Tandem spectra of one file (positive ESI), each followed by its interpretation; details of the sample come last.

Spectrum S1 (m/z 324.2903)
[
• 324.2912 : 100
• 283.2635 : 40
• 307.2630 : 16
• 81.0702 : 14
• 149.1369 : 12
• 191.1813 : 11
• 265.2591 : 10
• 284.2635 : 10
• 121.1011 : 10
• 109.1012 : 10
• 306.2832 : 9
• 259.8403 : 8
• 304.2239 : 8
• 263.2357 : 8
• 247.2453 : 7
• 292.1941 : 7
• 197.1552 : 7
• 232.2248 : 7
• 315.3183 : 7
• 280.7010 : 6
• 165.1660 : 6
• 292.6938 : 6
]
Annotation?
Composition C20H38NO2+; not identified further. Retention 491 s.

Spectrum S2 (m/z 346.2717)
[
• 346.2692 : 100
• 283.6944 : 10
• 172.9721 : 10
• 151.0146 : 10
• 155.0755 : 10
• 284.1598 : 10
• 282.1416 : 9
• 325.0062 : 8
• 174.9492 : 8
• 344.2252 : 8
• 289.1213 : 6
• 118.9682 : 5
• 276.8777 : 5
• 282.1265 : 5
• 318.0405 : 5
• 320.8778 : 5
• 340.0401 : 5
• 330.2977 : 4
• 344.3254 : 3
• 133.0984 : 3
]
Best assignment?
Composition C20H37NNaO2+; not identified further. This ion alone may not settle the call. Retention 492 s.

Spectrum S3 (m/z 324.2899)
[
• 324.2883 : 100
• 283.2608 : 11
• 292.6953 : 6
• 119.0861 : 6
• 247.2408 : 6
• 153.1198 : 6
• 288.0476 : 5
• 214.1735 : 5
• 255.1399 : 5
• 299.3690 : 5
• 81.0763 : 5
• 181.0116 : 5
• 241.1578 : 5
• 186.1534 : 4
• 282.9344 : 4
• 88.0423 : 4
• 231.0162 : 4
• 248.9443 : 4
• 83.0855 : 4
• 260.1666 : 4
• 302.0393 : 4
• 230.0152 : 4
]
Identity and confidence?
Composition C20H38NO2+; not identified further. Retention 493 s.

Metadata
Organism or sample type: Mus musculus
Instrument: maXis
This injection: material: cecum
Project: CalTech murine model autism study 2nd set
